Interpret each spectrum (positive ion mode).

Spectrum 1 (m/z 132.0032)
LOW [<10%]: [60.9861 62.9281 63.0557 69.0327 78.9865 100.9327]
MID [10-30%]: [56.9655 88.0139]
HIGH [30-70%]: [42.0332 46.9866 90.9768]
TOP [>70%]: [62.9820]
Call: Reads as inorganic or metal-containing ion. Retention time: 3 s.

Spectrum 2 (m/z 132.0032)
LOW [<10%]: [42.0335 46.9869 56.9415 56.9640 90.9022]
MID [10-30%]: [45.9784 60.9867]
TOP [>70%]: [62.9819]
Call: Reads as inorganic or metal-containing ion. Retention time: 3 s.

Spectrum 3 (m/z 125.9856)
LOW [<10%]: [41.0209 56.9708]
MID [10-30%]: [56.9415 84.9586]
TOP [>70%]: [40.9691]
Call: Reads as inorganic or metal-containing ion. Retention time: 4 s.

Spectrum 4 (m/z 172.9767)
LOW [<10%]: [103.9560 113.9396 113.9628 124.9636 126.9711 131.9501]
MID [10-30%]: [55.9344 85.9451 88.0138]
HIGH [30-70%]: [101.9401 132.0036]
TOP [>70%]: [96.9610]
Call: Reads as inorganic or metal-containing ion. Retention time: 4 s.

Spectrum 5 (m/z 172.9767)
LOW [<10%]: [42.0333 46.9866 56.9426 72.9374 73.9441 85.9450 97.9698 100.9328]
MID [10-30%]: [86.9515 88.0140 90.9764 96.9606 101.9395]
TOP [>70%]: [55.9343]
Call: Reads as inorganic or metal-containing ion. Retention time: 4 s.

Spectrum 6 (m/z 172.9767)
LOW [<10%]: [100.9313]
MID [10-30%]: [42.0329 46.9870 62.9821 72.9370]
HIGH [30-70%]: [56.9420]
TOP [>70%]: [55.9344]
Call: Reads as inorganic or metal-containing ion. Retention time: 4 s.

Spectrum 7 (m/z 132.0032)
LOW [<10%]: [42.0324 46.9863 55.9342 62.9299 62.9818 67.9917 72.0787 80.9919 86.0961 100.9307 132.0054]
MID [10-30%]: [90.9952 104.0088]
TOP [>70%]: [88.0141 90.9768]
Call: Reads as salt cluster ion (C3H4NO2Na2+). This scan alone may not settle the call. Retention time: 4 s.

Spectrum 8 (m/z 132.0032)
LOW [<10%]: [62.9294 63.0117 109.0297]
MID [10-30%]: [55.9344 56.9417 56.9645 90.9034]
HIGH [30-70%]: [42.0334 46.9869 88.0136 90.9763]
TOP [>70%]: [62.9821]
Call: Reads as inorganic or metal-containing ion. Retention time: 4 s.

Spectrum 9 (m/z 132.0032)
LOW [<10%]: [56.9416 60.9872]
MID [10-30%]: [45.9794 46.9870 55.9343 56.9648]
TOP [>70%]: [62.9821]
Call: Reads as inorganic or metal-containing ion. Retention time: 4 s.

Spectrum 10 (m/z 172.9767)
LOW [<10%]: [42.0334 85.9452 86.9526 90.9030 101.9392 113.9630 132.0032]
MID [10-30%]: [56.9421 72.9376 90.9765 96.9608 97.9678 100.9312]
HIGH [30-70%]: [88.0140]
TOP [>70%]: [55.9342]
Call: Reads as inorganic or metal-containing ion. Retention time: 5 s.

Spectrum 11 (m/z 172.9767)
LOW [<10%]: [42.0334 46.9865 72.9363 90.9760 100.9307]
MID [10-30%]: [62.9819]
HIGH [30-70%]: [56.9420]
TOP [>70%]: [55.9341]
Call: Reads as inorganic or metal-containing ion. Retention time: 5 s.

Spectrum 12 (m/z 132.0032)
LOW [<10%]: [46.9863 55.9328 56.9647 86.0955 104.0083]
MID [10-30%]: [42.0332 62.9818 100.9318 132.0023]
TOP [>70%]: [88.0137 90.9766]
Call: Reads as salt cluster ion (C3H4NO2Na2+). This scan alone may not settle the call. Retention time: 5 s.

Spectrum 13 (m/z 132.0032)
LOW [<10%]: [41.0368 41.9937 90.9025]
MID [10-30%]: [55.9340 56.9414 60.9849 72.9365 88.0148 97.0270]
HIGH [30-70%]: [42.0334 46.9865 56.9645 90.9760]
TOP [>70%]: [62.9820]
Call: Reads as inorganic or metal-containing ion. Retention time: 5 s.

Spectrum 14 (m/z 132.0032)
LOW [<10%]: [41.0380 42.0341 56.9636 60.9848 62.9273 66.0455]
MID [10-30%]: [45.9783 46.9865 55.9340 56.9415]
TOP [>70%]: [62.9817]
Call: Reads as inorganic or metal-containing ion. Retention time: 5 s.

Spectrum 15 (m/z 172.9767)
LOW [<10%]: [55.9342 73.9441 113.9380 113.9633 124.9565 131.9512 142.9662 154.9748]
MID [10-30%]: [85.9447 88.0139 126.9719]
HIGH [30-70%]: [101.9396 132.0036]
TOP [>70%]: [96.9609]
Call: Reads as inorganic or metal-containing ion. Retention time: 6 s.

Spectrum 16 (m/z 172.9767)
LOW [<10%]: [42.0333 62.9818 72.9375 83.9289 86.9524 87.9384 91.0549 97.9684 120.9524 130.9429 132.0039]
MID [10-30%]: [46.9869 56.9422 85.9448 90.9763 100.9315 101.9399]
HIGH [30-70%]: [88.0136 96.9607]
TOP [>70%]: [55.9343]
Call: Reads as inorganic or metal-containing ion. Retention time: 6 s.

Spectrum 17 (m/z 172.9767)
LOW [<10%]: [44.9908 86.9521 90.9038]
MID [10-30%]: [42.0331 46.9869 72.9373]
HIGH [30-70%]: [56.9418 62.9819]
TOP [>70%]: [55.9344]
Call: Reads as inorganic or metal-containing ion. Retention time: 6 s.

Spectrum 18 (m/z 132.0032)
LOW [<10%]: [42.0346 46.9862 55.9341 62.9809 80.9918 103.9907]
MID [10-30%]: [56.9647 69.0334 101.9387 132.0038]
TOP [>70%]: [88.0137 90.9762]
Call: Reads as salt cluster ion (C3H4NO2Na2+). This scan alone may not settle the call. Retention time: 6 s.

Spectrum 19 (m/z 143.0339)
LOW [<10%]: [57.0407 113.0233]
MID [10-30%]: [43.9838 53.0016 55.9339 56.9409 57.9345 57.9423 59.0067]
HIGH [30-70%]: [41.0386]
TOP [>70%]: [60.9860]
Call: C6H7O4+; most likely C6H6O4 as [M+H]+. No structure assigned. Some main peaks are unassigned, so the spectrum may be mixed. Retention time: 7 s.

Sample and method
Organism: Aspergillus section Flavi
Mass spectrometer: Agilent Quadrupole Time-of-Flight LC/MS
Sample metadata: material: agar culture plugs; extract: isopropanol:ethyl acetate (1:3) with 1% formic acid; time: 7 days; medium: Czapek yeast agar (CYA)
Study: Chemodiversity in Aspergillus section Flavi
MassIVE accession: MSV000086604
